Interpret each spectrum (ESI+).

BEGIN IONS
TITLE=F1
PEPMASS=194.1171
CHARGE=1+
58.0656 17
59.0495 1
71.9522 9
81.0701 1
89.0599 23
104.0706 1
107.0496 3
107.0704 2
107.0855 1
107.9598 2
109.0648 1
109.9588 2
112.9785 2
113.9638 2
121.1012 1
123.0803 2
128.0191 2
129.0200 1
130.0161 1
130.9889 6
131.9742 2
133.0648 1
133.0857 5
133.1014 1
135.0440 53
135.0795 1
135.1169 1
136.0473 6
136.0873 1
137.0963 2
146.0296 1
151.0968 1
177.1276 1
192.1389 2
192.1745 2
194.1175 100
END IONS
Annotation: Tentative composition C11H16NO2+. Possibly formed in the source. Confidence 0.68. Eluted at 941 s.
Peak assignments: 194.1175 = C11H16NO2+ (precursor); 137.0963 = C9H13O+ (loss of C2H3NO); 135.0440 = C8H7O2+ (loss of C3H9N); 107.0496 = C7H7O+ (loss of C4H9NO); 58.0656 = C3H8N+

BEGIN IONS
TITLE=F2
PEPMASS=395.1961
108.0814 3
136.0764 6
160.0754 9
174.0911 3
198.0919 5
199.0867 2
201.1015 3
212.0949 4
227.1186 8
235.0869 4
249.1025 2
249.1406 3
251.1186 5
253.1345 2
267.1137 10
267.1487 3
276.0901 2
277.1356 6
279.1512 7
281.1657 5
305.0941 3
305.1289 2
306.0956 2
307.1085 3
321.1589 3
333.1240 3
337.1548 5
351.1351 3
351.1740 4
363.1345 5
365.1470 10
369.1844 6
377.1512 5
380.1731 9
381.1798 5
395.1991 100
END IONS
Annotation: Composition C23H27N2O4+; not identified further. Another ion of the same compound would help confirm this. Confidence 0.92. Eluted at 946 s.
Peak assignments: 395.1991 = C23H27N2O4+ (precursor); 381.1798 = C22H25N2O4+ (loss of CH2); 380.1731 = C22H24N2O4+•; 351.1351 = C20H19N2O4+ (loss of C3H8); 337.1548 = C20H21N2O3+ (loss of C3H6O); 333.1240 = C20H17N2O3+ (loss of C3H10O); 321.1589 = C20H21N2O2+ (loss of C3H6O2); 307.1085 = C18H15N2O3+ (loss of C5H12O); 305.1289 = C19H17N2O2+ (loss of C4H10O2); 281.1657 = C18H21N2O+; 276.0901 = C17H12N2O2+•; 267.1487 = C17H19N2O+; 267.1137 = C16H15N2O2+; 253.1345 = C16H17N2O+; 251.1186 = C16H15N2O+; 249.1025 = C16H13N2O+; 235.0869 = C15H11N2O+; 227.1186 = C14H15N2O+; 212.0949 = C13H12N2O+•; 201.1015 = C12H13N2O+; 199.0867 = C12H11N2O+; 198.0919 = C13H12NO+; 174.0911 = C11H12NO+; 160.0754 = C10H10NO+; 136.0764 = C8H10NO+; 108.0814 = C7H10N+

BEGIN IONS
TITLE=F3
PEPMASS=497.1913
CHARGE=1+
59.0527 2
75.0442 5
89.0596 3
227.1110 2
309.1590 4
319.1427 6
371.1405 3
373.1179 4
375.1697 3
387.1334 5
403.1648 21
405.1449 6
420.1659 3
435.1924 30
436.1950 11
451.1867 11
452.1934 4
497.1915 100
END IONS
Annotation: Neutral losses: CH2O2 to 451.1867. Small ions: 89.0596 C4H9O2+, 75.0442 C3H7O2+. Formula: undetermined. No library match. Eluted at 950 s.

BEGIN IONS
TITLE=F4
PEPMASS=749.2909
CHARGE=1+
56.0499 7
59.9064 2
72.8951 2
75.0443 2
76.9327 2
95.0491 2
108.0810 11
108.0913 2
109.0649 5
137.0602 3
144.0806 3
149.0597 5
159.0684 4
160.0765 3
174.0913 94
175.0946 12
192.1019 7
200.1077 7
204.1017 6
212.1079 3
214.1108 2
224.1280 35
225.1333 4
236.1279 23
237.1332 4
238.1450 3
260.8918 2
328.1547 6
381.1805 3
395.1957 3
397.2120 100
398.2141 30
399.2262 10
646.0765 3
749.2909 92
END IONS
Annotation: Small ions: 108.0810 C7H10N+, 56.0499 C3H6N+. Formula: undetermined. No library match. Eluted at 951 s.

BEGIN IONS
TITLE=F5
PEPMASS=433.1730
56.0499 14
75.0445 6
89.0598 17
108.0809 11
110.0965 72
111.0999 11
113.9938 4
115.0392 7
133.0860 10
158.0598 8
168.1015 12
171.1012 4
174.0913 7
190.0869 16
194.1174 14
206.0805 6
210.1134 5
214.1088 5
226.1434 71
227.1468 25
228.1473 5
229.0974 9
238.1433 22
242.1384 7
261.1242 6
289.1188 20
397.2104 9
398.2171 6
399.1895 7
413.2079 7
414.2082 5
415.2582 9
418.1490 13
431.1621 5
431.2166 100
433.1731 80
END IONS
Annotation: C23H26N2NaO5+; most likely C23H26N2O5 as [M+Na]+. No structure assigned. Another ion of the same compound would help confirm this. Confidence 0.74. Eluted at 952 s.
Peak assignments: 433.1731 = C23H26N2NaO5+ (precursor); 418.1490 = C22H23N2NaO5+•; 242.1384 = C12H20NO4+; 238.1433 = C13H20NO3+; 229.0974 = C13H13N2O2+; 226.1434 = C12H20NO3+; 214.1088 = C10H16NO4+; 210.1134 = C11H16NO3+; 206.0805 = C11H12NO3+; 194.1174 = C11H16NO2+; 190.0869 = C11H12NO2+; 174.0913 = C11H12NO+; 171.1012 = C9H15O3+; 168.1015 = C9H14NO2+; 158.0598 = C10H8NO+; 115.0392 = C5H7O3+; 110.0965 = C7H12N+; 108.0809 = C7H10N+; 75.0445 = C3H7O2+; 56.0499 = C3H6N+

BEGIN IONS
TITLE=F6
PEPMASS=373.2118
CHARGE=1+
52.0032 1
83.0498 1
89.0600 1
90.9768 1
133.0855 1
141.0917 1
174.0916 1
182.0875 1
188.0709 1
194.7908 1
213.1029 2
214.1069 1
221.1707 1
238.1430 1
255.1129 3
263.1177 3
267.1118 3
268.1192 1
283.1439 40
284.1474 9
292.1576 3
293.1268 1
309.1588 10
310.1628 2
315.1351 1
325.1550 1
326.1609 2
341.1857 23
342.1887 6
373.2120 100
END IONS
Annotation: C21H29N2O4+; most likely C21H28N2O4 as [M+H]+. No structure assigned. Confidence 0.74. Eluted at 953 s.
Peak assignments: 373.2120 = C21H29N2O4+ (precursor); 341.1857 = C20H25N2O3+ (loss of CH4O); 309.1588 = C19H21N2O2+ (loss of C2H8O2); 283.1439 = C17H19N2O2+ (loss of C4H10O2); 255.1129 = C15H15N2O2+

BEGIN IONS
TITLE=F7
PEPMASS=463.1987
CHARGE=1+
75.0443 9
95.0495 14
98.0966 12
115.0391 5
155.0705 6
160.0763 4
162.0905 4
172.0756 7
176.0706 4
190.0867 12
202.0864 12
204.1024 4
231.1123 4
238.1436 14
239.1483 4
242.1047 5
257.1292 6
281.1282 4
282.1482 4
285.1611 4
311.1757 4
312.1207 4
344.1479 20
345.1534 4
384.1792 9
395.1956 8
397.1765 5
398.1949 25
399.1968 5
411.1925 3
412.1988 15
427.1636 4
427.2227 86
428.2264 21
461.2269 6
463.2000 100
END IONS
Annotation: Neutral losses: HCl to 427.2227. Small ions: 155.0705 C8H11O3+, 115.0391 C5H7O3+, 98.0966 C6H12N+, 95.0495 C6H7O+, 75.0443 C3H7O2+. Formula: undetermined. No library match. Eluted at 953 s.

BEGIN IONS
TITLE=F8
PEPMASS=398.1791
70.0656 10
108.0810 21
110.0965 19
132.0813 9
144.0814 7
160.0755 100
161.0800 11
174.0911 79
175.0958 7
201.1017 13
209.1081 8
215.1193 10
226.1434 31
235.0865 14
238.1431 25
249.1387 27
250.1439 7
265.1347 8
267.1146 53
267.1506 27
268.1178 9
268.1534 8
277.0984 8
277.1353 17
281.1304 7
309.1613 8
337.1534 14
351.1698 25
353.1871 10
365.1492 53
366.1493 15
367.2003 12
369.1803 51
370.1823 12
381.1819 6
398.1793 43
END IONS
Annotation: C22H25N2O5+; most likely C22H24N2O5 as [M+H]+. No structure assigned. What was isolated is the M+1 isotope of that ion. Confidence 0.84. Eluted at 956 s.

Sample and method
Organism or sample type: Mitragyna speciosa
MS platform: Q Exactive Plus
Method: positive mode, Q Exactive Plus
Material: leaf
Strain: red vein
Project: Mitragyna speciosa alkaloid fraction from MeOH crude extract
